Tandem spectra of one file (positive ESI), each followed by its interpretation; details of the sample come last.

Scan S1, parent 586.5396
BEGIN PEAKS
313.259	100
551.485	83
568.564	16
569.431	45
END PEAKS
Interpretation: Ion formula probably C35H72NO5+. This scan alone may not settle the call. RT 23.4 min.

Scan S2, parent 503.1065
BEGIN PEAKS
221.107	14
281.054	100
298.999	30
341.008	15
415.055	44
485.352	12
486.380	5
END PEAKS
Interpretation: Reads as siloxane background ion. This scan alone may not settle the call. RT 22.9 min.

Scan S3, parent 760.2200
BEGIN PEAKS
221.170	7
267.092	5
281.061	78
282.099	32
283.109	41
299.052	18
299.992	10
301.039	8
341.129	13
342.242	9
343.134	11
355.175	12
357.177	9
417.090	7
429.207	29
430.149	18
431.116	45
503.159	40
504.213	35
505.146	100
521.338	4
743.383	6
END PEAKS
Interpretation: Reads as siloxane background ion. This scan alone may not settle the call. RT 23.0 min.

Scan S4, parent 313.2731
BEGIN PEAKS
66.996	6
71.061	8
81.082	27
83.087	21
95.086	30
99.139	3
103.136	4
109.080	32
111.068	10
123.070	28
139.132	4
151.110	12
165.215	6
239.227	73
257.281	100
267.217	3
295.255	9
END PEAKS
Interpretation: Ion formula probably C19H37O3+. May be an in-source fragment. Some main peaks are unassigned, so the spectrum may be mixed. RT 23.5 min.

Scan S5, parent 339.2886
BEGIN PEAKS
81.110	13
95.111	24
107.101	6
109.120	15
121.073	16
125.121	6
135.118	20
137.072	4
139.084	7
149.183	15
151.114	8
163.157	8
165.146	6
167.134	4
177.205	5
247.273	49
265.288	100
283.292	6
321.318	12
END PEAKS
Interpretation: Ion formula probably C21H39O3+. May be an in-source fragment. Some main peaks are unassigned, so the spectrum may be mixed. RT 23.4 min.

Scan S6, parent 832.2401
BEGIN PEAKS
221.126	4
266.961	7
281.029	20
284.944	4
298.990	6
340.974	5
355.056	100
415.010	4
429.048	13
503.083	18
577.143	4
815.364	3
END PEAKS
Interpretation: Reads as siloxane background ion. This scan alone may not settle the call. RT 23.8 min.

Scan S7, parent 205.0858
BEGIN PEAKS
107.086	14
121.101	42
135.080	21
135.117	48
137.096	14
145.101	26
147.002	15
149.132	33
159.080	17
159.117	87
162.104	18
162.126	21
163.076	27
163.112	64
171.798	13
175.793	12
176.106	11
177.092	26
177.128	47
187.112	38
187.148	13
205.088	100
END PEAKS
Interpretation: Ion formula C12H13O3+; adduct and structure open. This scan alone may not settle the call. RT 23.1 min.

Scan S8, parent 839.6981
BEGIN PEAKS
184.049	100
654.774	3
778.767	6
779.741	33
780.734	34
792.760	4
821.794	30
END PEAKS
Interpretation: Ion formula probably C49H96N2O6P+. This scan alone may not settle the call. RT 23.6 min.

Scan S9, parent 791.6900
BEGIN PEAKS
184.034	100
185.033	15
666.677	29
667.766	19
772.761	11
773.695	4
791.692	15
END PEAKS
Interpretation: Ion formula probably C45H94N2O6P+. What was isolated is the M+2 isotope of that ion. RT 23.8 min.

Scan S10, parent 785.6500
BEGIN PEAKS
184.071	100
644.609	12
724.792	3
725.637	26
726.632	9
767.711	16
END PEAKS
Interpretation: Ion formula C45H90N2O6P+; adduct and structure open. RT 22.7 min.

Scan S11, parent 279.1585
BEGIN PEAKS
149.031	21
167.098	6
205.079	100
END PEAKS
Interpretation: Ion formula C16H23O4+; adduct and structure open. This scan alone may not settle the call. Some main peaks are unassigned, so the spectrum may be mixed. RT 23.5 min.

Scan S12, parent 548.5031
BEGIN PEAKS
99.044	4
107.049	100 = C7H7O+
113.058	3
125.957	3
135.117	4
149.060	74 = C9H9O2+
163.112	18 = C11H15O+
167.069	10
173.150	3
208.151	3
352.973	3
365.174	3
END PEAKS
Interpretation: Likely Irganox 1076, CCCCCCCCCCCCCCCCCCOC(=O)CCc1cc(C(C)(C)C)c(O)c(C(C)(C)C)c1 or a close isomer (C35H62O3, [M+NH4]+). Likely class: Fatty Acyls. RT 23.5 min.
Possible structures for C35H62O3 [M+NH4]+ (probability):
Irganox 1076, CCCCCCCCCCCCCCCCCCOC(=O)CCc1cc(C(C)(C)C)c(O)c(C(C)(C)C)c1, p=0.80
none of these, p=0.20

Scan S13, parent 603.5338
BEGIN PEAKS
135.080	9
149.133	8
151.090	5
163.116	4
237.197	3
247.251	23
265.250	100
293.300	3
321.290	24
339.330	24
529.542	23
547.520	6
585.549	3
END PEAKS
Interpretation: Ion formula probably C39H71O4+. Some main peaks are unassigned, so the spectrum may be mixed. RT 23.4 min.

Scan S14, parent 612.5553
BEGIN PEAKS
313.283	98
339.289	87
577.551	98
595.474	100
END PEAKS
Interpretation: Ion formula probably C37H74NO5+. Some main peaks are unassigned, so the spectrum may be mixed. RT 23.4 min.

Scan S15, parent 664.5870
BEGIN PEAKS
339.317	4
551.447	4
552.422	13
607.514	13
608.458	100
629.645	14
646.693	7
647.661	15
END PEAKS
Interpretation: Ion formula probably C41H78NO5+. This scan alone may not settle the call. Some main peaks are unassigned, so the spectrum may be mixed. RT 23.8 min.

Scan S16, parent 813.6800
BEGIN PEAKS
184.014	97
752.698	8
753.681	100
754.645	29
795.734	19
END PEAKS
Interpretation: Ion formula probably C47H94N2O6P+. This scan alone may not settle the call. RT 23.8 min.

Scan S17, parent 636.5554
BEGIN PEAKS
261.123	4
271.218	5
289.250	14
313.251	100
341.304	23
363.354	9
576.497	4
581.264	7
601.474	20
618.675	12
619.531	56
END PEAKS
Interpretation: Ion formula probably C39H74NO5+. RT 23.2 min.

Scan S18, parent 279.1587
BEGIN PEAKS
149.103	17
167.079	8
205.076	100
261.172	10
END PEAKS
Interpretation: Ion formula C16H23O4+; adduct and structure open. This scan alone may not settle the call. Some main peaks are unassigned, so the spectrum may be mixed. RT 22.8 min.

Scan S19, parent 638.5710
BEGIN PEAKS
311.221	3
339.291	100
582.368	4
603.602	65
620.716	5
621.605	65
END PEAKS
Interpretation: Ion formula C39H76NO5+; adduct and structure open. Some main peaks are unassigned, so the spectrum may be mixed. RT 23.4 min.

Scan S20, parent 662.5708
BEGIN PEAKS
311.313	4
339.326	15 = C22H43O2+
363.286	8
627.608	29
645.570	100 = C41H75NO4+•
END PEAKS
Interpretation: Ion formula probably C41H76NO5+. RT 23.0 min.

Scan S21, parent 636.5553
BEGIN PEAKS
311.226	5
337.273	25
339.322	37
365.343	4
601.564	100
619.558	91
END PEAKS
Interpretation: Ion formula probably C39H74NO5+. Some main peaks are unassigned, so the spectrum may be mixed. RT 22.6 min.

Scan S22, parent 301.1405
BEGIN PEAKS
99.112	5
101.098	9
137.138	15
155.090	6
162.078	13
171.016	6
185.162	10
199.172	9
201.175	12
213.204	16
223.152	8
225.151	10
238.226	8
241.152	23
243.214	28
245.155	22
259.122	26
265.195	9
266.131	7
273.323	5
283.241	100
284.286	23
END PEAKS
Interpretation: Ion formula probably C16H22NaO4+. This scan alone may not settle the call. Some main peaks are unassigned, so the spectrum may be mixed. RT 23.3 min.

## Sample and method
Organism: Homo sapiens
Instrument: LTQ Orbitrap Velos
Preparation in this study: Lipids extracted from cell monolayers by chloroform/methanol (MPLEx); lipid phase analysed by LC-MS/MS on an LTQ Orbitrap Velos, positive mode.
Material: hepatocarcinoma cell line cells
Extract: chloroform/methanol lipid phase (MPLEx)
Method: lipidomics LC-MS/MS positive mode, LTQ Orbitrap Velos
Time: 8 h
Treatment: Ebola virus infection
Data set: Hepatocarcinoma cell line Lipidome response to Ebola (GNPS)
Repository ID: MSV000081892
